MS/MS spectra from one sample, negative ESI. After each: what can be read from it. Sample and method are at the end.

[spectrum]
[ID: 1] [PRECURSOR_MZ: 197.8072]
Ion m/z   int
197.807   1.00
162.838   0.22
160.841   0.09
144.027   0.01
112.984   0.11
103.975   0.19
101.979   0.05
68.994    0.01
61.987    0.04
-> Reads as inorganic or metal-containing ion. Observed at 31.7 min. Energy setting: 21.5.

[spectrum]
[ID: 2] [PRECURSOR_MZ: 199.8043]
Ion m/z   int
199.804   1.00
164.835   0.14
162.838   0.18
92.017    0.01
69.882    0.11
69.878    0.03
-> Reads as inorganic or metal-containing ion. Observed at 31.7 min. Energy setting: 21.5.

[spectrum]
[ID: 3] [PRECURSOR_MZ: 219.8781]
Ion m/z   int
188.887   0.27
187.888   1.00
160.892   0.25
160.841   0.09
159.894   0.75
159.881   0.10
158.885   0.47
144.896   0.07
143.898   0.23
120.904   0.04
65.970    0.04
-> Reads as inorganic or metal-containing ion. Observed at 31.7 min. Energy setting: 21.5.

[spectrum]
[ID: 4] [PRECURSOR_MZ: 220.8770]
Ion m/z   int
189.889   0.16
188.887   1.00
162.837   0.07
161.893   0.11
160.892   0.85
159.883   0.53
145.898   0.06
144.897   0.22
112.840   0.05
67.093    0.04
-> Reads as inorganic or metal-containing ion. Observed at 31.7 min. Energy setting: 21.5.

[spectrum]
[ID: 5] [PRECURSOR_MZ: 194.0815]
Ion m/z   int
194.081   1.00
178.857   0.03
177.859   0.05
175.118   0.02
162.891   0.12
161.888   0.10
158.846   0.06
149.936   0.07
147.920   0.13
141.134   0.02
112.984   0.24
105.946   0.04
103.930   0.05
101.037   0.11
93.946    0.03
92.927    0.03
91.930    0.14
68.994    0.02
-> Reads as inorganic or metal-containing ion. A better scan would help confirm this. The spectrum may be mixed. Observed at 31.7 min. Energy setting: 21.5.

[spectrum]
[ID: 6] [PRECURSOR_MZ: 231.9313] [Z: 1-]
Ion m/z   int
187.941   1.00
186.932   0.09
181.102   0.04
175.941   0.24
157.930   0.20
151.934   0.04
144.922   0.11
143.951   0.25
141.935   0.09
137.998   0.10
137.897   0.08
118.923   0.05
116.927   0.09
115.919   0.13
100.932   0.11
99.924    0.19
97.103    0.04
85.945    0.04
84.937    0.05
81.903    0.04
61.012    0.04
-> Reads as inorganic or metal-containing ion. Observed at 31.7 min. Energy setting: 21.5.

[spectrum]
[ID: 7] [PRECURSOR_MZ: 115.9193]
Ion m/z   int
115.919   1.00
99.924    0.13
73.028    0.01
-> Reads as inorganic or metal-containing ion. A better scan would help confirm this. Observed at 31.7 min. Energy setting: 21.5.

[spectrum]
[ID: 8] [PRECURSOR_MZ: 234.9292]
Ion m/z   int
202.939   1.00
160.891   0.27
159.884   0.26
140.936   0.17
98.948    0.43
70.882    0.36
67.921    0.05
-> Reads as inorganic or metal-containing ion. Observed at 31.7 min. Energy setting: 21.5.

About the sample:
Source: Solanum lycopersicum
Mass spectrometer: Thermo Q Exactive Plus Orbitrap
Preparation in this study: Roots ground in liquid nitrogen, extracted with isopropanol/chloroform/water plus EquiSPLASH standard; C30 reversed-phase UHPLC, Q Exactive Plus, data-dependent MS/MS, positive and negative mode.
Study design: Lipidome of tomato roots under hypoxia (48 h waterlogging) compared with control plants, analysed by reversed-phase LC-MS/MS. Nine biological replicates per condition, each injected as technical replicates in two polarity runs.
Sample: extract: isopropanol/chloroform/methanol lipid extraction; material: roots; strain: Moneymaker; method: C30 reversed phase, negative mode; treatment: control (no waterlogging)
Dataset: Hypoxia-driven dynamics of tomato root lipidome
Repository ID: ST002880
